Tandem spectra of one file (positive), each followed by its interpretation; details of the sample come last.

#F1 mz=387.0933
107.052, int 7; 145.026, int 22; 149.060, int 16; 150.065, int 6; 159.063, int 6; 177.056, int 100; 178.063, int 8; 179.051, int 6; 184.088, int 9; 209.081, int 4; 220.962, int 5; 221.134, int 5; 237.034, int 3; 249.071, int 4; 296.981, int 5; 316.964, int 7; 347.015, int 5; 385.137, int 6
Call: Composition C16H19O11+; not identified further. A better scan would help confirm this. Retention 1.5 min.

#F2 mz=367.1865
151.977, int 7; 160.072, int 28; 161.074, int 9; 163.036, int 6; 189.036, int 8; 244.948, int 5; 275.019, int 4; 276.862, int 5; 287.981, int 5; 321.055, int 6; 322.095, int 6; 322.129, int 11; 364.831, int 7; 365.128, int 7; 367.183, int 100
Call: Composition C18H27N2O6+; not identified further. A better scan would help confirm this. Retention 0.6 min.

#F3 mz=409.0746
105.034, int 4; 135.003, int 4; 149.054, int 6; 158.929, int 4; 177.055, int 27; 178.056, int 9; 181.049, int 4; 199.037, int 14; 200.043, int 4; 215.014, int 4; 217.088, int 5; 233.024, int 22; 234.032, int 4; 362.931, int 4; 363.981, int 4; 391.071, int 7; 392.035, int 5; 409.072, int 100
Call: Ion formula probably C16H18NaO11+. A better scan would help confirm this. Confidence 0.87. Retention 1.5 min.
Possible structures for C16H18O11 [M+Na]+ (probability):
- O-Feruloylgalactaric acid, COc1cc(C=CC(=O)OC(C(=O)O)C(O)C(O)C(O)C(=O)O)ccc1O (0.15)
- something else (0.85)
Fragment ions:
- 409.072 C16H18NaO11+ (precursor)
- 181.049 C9H9O4+
- 177.055 C10H9O3+
- 105.034 C7H5O+

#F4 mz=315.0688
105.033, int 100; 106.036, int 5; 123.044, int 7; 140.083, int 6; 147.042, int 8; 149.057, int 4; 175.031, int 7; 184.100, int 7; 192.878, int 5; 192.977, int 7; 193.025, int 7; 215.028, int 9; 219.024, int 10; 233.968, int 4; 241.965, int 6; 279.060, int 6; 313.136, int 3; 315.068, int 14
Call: Ion formula probably C13H15O9+. Another ion of the same compound would help confirm this. Confidence 0.73. Retention 1.2 min.
Fragment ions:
- 315.068 C13H15O9+ (precursor)
- 147.042 C9H7O2+
- 123.044 C7H7O2+
- 105.033 C7H5O+

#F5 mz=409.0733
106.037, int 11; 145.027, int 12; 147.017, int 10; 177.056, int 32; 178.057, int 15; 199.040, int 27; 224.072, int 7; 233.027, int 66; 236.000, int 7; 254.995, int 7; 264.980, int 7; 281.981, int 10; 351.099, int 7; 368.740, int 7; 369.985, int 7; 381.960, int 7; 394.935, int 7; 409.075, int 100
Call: Ion formula probably C16H18NaO11+. Confidence 0.82. Retention 1.5 min.
Possible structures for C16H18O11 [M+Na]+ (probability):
- O-Feruloylgalactaric acid, COc1cc(C=CC(=O)OC(C(=O)O)C(O)C(O)C(O)C(=O)O)ccc1O (0.15)
- something else (0.85)
Fragment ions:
- 409.075 C16H18NaO11+ (precursor)
- 199.040 C12H7O3+
- 177.056 C10H9O3+
- 145.027 C9H5O2+

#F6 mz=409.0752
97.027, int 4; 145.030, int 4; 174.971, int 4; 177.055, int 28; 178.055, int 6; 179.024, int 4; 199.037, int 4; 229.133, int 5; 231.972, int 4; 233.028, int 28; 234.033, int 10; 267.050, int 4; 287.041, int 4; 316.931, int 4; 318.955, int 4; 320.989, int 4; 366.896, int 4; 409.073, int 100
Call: [M+Na]+ of C16H18O11, probably O-Feruloylgalactaric acid, COc1cc(C=CC(=O)OC(C(=O)O)C(O)C(O)C(O)C(=O)O)ccc1O. Class: Organooxygen compounds. A better scan would help confirm this. Confidence 0.80. Retention 1.5 min.
Possible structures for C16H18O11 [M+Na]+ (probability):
- O-Feruloylgalactaric acid, COc1cc(C=CC(=O)OC(C(=O)O)C(O)C(O)C(O)C(=O)O)ccc1O (0.80)
- something else (0.20)
Fragment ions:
- 409.073 C16H18NaO11+ (precursor)
- 287.041 C11H11O9+
- 267.050 C12H11O7+
- 177.055 C10H9O3+ feruloyl acylium
- 174.971 CH3O10+

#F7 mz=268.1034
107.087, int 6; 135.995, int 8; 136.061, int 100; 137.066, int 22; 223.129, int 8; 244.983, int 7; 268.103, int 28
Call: [M+H]+ of C10H13N5O4; a weak lead is Adenosine, Nc1ncnc2c1ncn2C1OC(CO)C(O)C1O or something close to it. Class: Purine nucleosides. Confidence 0.69. Retention 0.5 min.
Possible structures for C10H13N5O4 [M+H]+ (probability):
- Adenosine, Nc1ncnc2c1ncn2C1OC(CO)C(O)C1O (0.38)
- 2-(6-aminopurin-9-yl)-5-methoxyoxolane-3,4-diol, COC1OC(n2cnc3c(N)ncnc32)C(O)C1O (0.11)
- something else (0.51)
Fragment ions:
- 268.103 C10H14N5O4+ (precursor)
- 136.061 C5H6N5+

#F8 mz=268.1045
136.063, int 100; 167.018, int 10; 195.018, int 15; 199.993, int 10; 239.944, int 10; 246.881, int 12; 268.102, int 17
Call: [M+H]+ of C10H13N5O4; a weak lead is Adenosine, Nc1ncnc2c1ncn2C1OC(CO)C(O)C1O or something close to it. Class: Purine nucleosides. A better scan would help confirm this. Confidence 0.52. Retention 0.5 min.
Possible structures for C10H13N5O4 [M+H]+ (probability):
- Adenosine, Nc1ncnc2c1ncn2C1OC(CO)C(O)C1O (0.34)
- 2-(6-aminopurin-9-yl)-5-methoxyoxolane-3,4-diol, COC1OC(n2cnc3c(N)ncnc32)C(O)C1O (0.10)
- something else (0.56)
Fragment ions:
- 268.102 C10H14N5O4+ (precursor)
- 167.018 C5H3N4O3+

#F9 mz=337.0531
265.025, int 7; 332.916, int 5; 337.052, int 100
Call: Composition C13H14NaO9+; not identified further. Another ion of the same compound would help confirm this. Retention 1.2 min.

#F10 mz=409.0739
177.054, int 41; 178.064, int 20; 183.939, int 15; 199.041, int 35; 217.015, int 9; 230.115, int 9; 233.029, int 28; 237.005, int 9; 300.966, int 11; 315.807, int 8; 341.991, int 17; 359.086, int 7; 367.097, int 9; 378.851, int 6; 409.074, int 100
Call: Composition C16H18NaO11+; not identified further. A better scan would help confirm this. Retention 1.4 min.

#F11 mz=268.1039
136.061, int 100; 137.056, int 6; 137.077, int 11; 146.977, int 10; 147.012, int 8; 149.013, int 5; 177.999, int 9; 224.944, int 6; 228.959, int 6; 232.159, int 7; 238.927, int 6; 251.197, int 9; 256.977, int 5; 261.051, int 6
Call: Ion formula probably C10H14N5O4+. Confidence 0.59. Retention 0.5 min.
Fragment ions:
- 137.056 C3H9N2O4+
- 136.061 C5H6N5+

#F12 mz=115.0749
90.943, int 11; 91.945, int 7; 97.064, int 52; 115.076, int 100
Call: Likely formula C6H10O2 ([M+H]+, ion C6H11O2+). A better scan would help confirm this. Confidence 0.89. Retention 1.6 min.
Possible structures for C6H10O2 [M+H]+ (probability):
- Caprolactone, O=C1CCCCCO1 (0.28)
- 5-Hexanolide, CC1CCCC(=O)O1 (0.04)
- Hexane-2,5-dione, CC(=O)CCC(C)=O (0.04)
- Gamma-Caprolactone, CCC1CCC(=O)O1 (0.03)
- something else (0.61)
Fragment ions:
- 115.076 C6H11O2+ (precursor)
- 97.064 C6H9O+

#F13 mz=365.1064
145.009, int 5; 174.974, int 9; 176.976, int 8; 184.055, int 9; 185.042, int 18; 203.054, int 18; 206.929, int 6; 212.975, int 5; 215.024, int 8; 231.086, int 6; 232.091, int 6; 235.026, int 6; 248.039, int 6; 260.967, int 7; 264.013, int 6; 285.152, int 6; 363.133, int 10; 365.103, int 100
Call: Composition C12H22NaO11+; not identified further. A better scan would help confirm this. Retention 0.3 min.

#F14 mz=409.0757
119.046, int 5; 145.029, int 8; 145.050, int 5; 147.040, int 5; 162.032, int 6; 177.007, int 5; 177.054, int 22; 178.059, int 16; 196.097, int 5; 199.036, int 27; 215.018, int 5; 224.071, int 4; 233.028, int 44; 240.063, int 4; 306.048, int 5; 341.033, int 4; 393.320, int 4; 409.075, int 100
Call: [M+Na]+ of C16H18O11, probably O-Feruloylgalactaric acid, COc1cc(C=CC(=O)OC(C(=O)O)C(O)C(O)C(O)C(=O)O)ccc1O. A better scan would help confirm this. Confidence 0.80. Retention 1.5 min.
Possible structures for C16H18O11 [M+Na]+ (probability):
- O-Feruloylgalactaric acid, COc1cc(C=CC(=O)OC(C(=O)O)C(O)C(O)C(O)C(=O)O)ccc1O (0.80)
- something else (0.20)
Fragment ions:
- 409.075 C16H18NaO11+ (precursor)
- 215.018 C8H7O7+
- 199.036 C10H8NaO3+
- 177.054 C10H9O3+ feruloyl acylium
- 147.040 C7H8NaO2+
- 145.050 C6H9O4+
- 145.029 C9H5O2+
- 119.046 C6H8NaO+

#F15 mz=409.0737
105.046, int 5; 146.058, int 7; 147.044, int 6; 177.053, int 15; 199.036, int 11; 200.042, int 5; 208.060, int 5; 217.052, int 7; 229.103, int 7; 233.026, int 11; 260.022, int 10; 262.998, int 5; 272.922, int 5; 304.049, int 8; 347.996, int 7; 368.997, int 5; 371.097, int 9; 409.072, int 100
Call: Composition C16H18NaO11+; not identified further. A better scan would help confirm this. Retention 1.4 min.

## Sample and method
Sample origin: Citrus sinensis
MS platform: maXis 4G
Material: leaf
Extract: ethanol (100%)
Title: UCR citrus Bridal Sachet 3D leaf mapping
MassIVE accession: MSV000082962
